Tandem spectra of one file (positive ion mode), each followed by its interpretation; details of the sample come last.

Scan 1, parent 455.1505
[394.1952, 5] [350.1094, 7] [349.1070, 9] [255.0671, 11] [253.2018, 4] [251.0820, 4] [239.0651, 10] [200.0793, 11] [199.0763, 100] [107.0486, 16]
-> Ion C28H23O6+, likely [M+H]+ of C28H22O6; structure open. This scan alone may not settle the call. Confidence 0.82. RT = 158 s.
Possible structures for C28H22O6 [M+H]+ (probability): epsilon-viniferin, Oc1ccc(C=Cc2cc(O)cc3c2C(c2cc(O)cc(O)c2)C(c2ccc(O)cc2)O3)cc1 (0.29); Oc1ccc(C=Cc2cc(O)cc3c2C(c2ccc(O)cc2O)C(c2ccc(O)cc2)O3)cc1 (0.07); Gnetin c, Oc1ccc(C=Cc2cc(O)c3c(c2)OC(c2ccc(O)cc2)C3c2cc(O)cc(O)c2)cc1 (0.03); something else (0.61)
Assigned peaks: 349.1070 = C21H17O5+; 255.0671 = C15H11O4+; 199.0763 = C13H11O2+

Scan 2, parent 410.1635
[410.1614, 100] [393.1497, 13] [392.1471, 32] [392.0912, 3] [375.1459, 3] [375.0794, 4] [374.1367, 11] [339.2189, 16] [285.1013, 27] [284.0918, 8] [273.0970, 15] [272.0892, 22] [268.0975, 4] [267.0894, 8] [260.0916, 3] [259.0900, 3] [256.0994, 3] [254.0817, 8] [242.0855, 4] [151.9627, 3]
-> The ion is C23H24NO6+. This scan alone may not settle the call. RT = 97 s

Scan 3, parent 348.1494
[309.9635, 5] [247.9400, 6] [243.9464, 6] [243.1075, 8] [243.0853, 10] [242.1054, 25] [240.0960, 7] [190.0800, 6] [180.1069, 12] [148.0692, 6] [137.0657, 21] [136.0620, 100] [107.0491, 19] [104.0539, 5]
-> Best ion formula, uncertain: C19H18N5O2+. This scan alone may not settle the call. Confidence 0.60. RT = 110 s.
Assigned peaks: 242.1054 = C12H12N5O+; 136.0620 = C5H6N5+; 107.0491 = C7H7O+

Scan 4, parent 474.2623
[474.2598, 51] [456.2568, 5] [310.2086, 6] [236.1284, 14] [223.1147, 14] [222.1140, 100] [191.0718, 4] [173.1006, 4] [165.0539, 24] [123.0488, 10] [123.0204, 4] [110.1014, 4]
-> Likely Di-dihydrocaffeoyl spermidine, O=C(CCc1ccc(O)c(O)c1)NCCCCNCCCNC(=O)CCc1ccc(O)c(O)c1 (C25H35N3O6, [M+H]+). Likely class: Phenols. Confidence 0.76. RT = 36 s.
Possible structures for C25H35N3O6 [M+H]+ (probability): Di-dihydrocaffeoyl spermidine, O=C(CCc1ccc(O)c(O)c1)NCCCCNCCCNC(=O)CCc1ccc(O)c(O)c1 (0.76); NCCCCN(CCCNC(=O)CCc1ccc(O)c(O)c1)C(=O)CCc1ccc(O)c(O)c1 (0.06); NCCCNCCCCN(C(=O)CCc1ccc(O)c(O)c1)C(=O)CCc1ccc(O)c(O)c1 (0.03); NCCCN(CCCCNC(=O)CCc1ccc(O)c(O)c1)C(=O)CCc1ccc(O)c(O)c1 (0.03); something else (0.12)
Assigned peaks: 474.2598 = C25H36N3O6+ precursor; 236.1284 = C13H18NO3+ from *CCCCNC(=O)CCc1ccc(O)c(O)c1; 222.1140 = C12H16NO3+ from *CCCNC(=O)CCc1ccc(O)c(O)c1; 191.0718 = C11H11O3+; 165.0539 = C7H7N3O2+•; 123.0204 = C5H3N2O2+

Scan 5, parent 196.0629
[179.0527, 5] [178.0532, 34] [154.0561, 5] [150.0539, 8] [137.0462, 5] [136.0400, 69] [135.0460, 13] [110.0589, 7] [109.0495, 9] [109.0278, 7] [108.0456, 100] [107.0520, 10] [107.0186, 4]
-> Precursor loses H2O to 178.0532. Small ions: 108.0456 C6H6NO+. No formula scored well. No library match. RT = 44 s

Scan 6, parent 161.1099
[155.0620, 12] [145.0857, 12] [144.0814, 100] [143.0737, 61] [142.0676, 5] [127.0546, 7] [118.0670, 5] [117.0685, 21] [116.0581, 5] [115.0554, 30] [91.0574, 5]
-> Small ions: 144.0814 C10H10N+, 115.0554 C9H7+. No formula scored well. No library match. RT = 40 s

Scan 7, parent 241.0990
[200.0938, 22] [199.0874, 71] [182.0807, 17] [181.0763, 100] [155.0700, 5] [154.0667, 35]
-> Ion C14H13N2O2+, likely [M+H]+ of C14H12N2O2; structure open. This scan alone may not settle the call. Confidence 0.85. RT = 121 s.
Assigned peaks: 199.0874 = C12H11N2O+; 181.0763 = C12H9N2+; 154.0667 = C11H8N+

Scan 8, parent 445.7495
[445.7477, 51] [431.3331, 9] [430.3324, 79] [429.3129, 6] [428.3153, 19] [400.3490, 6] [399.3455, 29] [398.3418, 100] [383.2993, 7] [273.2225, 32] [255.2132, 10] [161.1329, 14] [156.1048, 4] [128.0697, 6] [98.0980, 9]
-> Small ions: 161.1329 C12H17+, 98.0980 C6H12N+. No formula scored well. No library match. RT = 169 s

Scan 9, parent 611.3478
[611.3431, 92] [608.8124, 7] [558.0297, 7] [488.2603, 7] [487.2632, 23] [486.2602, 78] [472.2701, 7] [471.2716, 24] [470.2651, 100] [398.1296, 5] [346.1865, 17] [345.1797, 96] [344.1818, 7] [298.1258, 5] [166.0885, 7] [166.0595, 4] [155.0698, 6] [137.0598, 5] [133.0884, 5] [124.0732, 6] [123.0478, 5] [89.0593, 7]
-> Best ion formula, uncertain: C33H47N4O7+. Confidence 0.64. RT = 138 s.
Assigned peaks: 611.3431 = C33H47N4O7+ precursor; 486.2602 = C26H36N3O6+; 470.2651 = C26H36N3O5+; 345.1797 = C14H25N4O6+; 344.1818 = C15H26N3O6+; 298.1258 = C21H16NO+; 137.0598 = C8H9O2+

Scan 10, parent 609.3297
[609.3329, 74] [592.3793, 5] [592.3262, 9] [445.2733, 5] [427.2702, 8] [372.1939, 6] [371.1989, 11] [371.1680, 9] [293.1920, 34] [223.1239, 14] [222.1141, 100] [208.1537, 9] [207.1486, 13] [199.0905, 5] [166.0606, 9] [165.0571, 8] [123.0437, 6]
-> Ion C33H45N4O7+, likely [M+H]+ of C33H44N4O7; structure open. Confidence 0.77. RT = 116 s.
Assigned peaks: 609.3329 = C33H45N4O7+ precursor; 372.1939 = C20H26N3O4+; 371.1989 = C21H27N2O4+; 371.1680 = C25H23O3+; 293.1920 = C21H25O+; 223.1239 = C15H15N2+; 222.1141 = C12H16NO3+

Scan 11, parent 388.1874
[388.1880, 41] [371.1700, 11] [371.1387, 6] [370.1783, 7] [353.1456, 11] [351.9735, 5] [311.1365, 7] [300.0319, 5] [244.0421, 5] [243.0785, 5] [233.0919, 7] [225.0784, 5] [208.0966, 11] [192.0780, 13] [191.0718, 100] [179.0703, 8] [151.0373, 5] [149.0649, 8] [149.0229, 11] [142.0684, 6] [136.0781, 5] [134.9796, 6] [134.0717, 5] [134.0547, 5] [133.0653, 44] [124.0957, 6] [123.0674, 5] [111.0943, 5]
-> Ion C20H26N3O5+, likely [M+H]+ of C20H25N3O5; structure open. Confidence 0.80. RT = 109 s.
Assigned peaks: 388.1880 = C20H26N3O5+ precursor; 370.1783 = C20H24N3O4+; 243.0785 = C13H11N2O3+; 233.0919 = C12H13N2O3+; 225.0784 = C11H13O5+; 208.0966 = C11H14NO3+; 191.0718 = C11H11O3+; 134.0717 = C7H8N3+; 133.0653 = C9H9O+

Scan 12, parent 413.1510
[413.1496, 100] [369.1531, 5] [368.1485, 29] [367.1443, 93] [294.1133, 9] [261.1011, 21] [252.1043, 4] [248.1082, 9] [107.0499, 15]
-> Ion C25H21N2O4+, likely [M+H]+ of C25H20N2O4; structure open. Confidence 0.80. RT = 166 s.
Assigned peaks: 413.1496 = C25H21N2O4+ precursor; 367.1443 = C24H19N2O2+; 294.1133 = C18H16NO3+; 261.1011 = C14H15NO4+•; 252.1043 = C16H14NO2+; 248.1082 = C17H14NO+; 107.0499 = C7H7O+

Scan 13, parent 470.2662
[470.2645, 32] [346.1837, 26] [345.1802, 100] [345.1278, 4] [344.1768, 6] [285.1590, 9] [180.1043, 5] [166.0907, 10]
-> Best ion formula, uncertain: C26H36N3O5+. May be an in-source fragment. RT = 158 s

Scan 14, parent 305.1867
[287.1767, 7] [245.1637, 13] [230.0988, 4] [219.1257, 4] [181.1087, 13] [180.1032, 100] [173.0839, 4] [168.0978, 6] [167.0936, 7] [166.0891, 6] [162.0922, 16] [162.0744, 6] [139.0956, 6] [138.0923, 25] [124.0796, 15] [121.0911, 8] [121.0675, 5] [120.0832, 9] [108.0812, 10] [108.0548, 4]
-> Ion C17H25N2O3+, likely [M+H]+ of C17H24N2O3; structure open. This scan alone may not settle the call. Confidence 0.76. RT = 128 s.
Assigned peaks: 287.1767 = C17H23N2O2+; 180.1032 = C10H14NO2+; 162.0922 = C10H12NO+; 138.0923 = C8H12NO+; 108.0812 = C7H10N+

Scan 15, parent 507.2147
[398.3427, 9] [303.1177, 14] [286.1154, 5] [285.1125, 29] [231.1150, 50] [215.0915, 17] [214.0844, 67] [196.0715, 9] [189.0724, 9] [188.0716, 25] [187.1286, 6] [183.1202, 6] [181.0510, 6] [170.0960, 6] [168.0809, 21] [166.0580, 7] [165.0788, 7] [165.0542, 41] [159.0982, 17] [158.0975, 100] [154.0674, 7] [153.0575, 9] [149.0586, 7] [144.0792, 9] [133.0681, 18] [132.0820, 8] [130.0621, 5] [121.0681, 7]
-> Small ions: 158.0975 C11H12N+, 132.0820 C9H10N+. No formula scored well. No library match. RT = 171 s

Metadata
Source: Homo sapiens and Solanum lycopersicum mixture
Instrument: maXis
Serum percent: 0
Extract: 70/30 methanol/water, SPE Oasis HLB
Material: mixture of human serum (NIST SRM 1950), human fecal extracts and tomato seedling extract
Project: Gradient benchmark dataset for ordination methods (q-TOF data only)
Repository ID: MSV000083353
